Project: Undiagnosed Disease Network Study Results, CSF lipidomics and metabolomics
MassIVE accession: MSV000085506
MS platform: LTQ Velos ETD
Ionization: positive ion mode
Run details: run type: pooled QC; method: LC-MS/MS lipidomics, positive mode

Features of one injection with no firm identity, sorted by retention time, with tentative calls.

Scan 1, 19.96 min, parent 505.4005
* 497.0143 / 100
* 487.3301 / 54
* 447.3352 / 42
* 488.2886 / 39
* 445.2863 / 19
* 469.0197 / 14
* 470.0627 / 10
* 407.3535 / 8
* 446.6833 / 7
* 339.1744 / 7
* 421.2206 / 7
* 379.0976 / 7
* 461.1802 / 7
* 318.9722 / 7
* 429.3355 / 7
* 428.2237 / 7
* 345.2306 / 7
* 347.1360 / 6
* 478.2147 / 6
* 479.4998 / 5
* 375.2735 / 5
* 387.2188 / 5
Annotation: Tentative composition C30H53N2O4+. A better scan would help confirm this.

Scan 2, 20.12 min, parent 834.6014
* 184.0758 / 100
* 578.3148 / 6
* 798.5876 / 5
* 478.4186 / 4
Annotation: Likely formula C48H84NO8P ([M+H]+, ion C48H85NO8P+). Class: Glycerophospholipids. (p = 0.84).
Annotated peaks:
184.0758: C12H10NO+

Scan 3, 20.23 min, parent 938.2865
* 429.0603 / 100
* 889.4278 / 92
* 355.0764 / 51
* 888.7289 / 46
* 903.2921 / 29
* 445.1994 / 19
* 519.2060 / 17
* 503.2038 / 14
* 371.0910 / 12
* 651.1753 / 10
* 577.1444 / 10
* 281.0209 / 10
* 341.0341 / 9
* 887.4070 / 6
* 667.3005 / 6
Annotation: Likely siloxane background ion. A better scan would help confirm this. (p = 0.93)

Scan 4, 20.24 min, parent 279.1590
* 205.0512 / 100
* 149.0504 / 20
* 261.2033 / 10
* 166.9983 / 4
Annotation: The ion is C16H23O4+. A better scan would help confirm this. Some main peaks are unassigned, so the spectrum may be mixed.

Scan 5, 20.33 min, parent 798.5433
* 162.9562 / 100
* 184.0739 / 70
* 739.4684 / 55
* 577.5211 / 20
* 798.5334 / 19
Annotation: Likely formula C42H82NO8P ([M+K]+, ion C42H82KNO8P+). Class: Glycerophospholipids. (p = 0.88).
Annotated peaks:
162.9562: C2H5KO4P+
577.5211: C37H69O4+
739.4684: C39H73KO8P+
798.5334: precursor

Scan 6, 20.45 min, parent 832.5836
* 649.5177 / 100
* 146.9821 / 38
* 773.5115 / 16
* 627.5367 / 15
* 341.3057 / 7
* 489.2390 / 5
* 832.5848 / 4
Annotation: Tentatively the lipid PC 38:4 (C46H84NO8P, [M+Na]+). (p = 0.50).
Annotated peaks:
146.9821: C2H5NaO4P+
341.3057: C21H41O3+
489.2390: C25H39NaO6P+
627.5367: C41H71O4+
773.5115: C43H75NaO8P+
832.5848: precursor

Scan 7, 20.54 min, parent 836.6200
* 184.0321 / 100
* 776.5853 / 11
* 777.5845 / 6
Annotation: Likely formula C48H86NO8P ([M+H]+, ion C48H87NO8P+). Class: Glycerophospholipids. (p = 0.86)

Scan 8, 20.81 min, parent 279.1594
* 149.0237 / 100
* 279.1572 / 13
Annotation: Tentatively Dibutyl phthalate, CCCCOC(=O)c1ccccc1C(=O)OCCCC or a related isomer (C16H22O4, [M+H]+). Class: Benzene and substituted derivatives. (p = 0.52).
Annotated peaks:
149.0237: C8H5O3+
279.1572: precursor
Ranked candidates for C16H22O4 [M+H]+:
Dibutyl phthalate, CCCCOC(=O)c1ccccc1C(=O)OCCCC: 0.52
Diisobutyl phthalate, CC(C)COC(=O)c1ccccc1C(=O)OCC(C)C: 0.07
MEHP, CCCCC(CC)COC(=O)c1ccccc1C(=O)O: 0.05
not listed: 0.36

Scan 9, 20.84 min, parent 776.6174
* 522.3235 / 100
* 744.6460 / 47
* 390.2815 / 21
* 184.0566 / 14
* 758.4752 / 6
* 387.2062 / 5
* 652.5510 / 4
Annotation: Tentative composition C43H87NO8P+. A better scan would help confirm this.

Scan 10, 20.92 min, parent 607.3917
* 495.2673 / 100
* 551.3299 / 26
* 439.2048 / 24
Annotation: Likely formula C38H55O4P ([M+H]+, ion C38H56O4P+). Class: Organic phosphoric acids and derivatives. (p = 0.88).
Annotated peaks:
439.2048: C26H32O4P+
495.2673: C30H40O4P+
551.3299: C34H48O4P+
Ranked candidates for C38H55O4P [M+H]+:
CC(C)(C)c1ccc(OP(=O)(Oc2ccc(C(C)(C)C)cc2C(C)(C)C)Oc2ccc(C(C)(C)C)cc2C(C)(C)C)cc1 (in silico): 0.16
(2-tert-butylphenyl) bis(2,4-ditert-butylphenyl) phosphate, CC(C)(C)c1ccc(OP(=O)(Oc2ccccc2C(C)(C)C)Oc2ccc(C(C)(C)C)cc2C(C)(C)C)c(C(C)(C)C)c1: 0.04
not listed: 0.80

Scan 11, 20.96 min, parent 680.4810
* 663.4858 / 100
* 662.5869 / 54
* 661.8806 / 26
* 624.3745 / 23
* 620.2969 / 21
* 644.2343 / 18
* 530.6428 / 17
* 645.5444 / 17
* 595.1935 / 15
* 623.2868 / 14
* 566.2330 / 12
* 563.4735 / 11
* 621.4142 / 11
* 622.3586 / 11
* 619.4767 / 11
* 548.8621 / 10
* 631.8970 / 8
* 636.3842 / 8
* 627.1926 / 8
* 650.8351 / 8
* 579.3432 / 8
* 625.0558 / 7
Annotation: The ion is C42H67NO4P+. This ion alone may not settle the call.

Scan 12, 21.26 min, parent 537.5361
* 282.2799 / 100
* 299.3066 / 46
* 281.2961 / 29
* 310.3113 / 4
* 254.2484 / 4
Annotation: Tentatively N-[2-(hexadecanoylamino)ethyl]hexadecanamide, CCCCCCCCCCCCCCCC(=O)NCCNC(=O)CCCCCCCCCCCCCCC or a related isomer (C34H68N2O2, [M+H]+). Class: Fatty Acyls. (p = 0.57).
Annotated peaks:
254.2484: C16H32NO+
281.2961: C18H37N2+
282.2799: C18H36NO+
299.3066: C18H39N2O+
310.3113: C20H40NO+
Ranked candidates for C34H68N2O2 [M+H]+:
N-[2-(hexadecanoylamino)ethyl]hexadecanamide, CCCCCCCCCCCCCCCC(=O)NCCNC(=O)CCCCCCCCCCCCCCC: 0.57
CCCCCCCCCCCCCCCCCC(=O)NCCNC(=O)CCCCCCCCCCCCC (in silico): 0.04
not listed: 0.39

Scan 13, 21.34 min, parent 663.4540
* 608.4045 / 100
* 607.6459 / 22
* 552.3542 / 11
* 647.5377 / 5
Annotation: The ion is C42H64O4P+. A better scan would help confirm this.

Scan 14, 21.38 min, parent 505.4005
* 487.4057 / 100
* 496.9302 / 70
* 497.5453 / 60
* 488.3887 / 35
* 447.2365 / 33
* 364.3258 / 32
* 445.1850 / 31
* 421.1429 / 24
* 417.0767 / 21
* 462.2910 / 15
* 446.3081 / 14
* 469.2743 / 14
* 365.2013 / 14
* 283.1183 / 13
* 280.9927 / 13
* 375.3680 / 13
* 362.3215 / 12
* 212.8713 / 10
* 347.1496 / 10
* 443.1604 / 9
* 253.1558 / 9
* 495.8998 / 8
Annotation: Tentative composition C30H53N2O4+. A better scan would help confirm this.

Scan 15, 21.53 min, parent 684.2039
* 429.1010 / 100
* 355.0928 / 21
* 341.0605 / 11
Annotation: Likely siloxane background ion. A better scan would help confirm this. (p = 0.93)

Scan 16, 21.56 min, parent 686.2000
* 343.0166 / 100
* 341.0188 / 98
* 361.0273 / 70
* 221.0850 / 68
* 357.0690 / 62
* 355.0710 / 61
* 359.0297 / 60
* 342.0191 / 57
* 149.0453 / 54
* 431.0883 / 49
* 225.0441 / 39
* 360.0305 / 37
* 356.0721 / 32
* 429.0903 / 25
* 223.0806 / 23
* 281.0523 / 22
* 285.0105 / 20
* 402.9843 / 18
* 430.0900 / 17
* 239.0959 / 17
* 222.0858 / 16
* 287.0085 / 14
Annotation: Unknown.

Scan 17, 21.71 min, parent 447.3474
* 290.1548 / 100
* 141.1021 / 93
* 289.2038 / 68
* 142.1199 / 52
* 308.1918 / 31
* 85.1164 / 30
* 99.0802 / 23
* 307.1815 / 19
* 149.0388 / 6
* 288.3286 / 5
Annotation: Tentative composition C28H47O4+. Some main peaks are unassigned, so the spectrum may be mixed.

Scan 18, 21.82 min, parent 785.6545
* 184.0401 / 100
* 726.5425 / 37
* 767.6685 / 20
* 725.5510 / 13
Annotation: Likely the lipid SM 40:2;O2 (C45H89N2O6P, [M+H]+). (p = 0.75).
Annotated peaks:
184.0401: C11H6NO2+

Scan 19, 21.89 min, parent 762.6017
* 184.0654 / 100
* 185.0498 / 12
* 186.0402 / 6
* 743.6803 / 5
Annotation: Tentative composition C42H85NO8P+. Class: Glycerophospholipids. (p = 0.72).
Annotated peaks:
186.0402: C7H8NO5+

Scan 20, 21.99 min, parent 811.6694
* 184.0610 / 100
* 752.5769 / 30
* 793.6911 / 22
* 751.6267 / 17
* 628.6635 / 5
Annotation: Tentative composition C47H92N2O6P+. A better scan would help confirm this.

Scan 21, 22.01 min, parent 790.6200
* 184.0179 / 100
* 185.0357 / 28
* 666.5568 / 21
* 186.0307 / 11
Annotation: Tentative composition C47H84NO8+. A better scan would help confirm this. Some main peaks are unassigned, so the spectrum may be mixed.

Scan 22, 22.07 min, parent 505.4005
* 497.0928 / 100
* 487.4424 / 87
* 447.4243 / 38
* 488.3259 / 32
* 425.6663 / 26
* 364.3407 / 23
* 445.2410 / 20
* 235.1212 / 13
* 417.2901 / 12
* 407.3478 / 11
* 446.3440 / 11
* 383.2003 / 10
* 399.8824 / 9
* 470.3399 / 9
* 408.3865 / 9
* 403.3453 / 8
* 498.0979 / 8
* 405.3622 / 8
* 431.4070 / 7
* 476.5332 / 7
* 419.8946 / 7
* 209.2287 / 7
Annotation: Tentative composition C30H53N2O4+. A better scan would help confirm this.
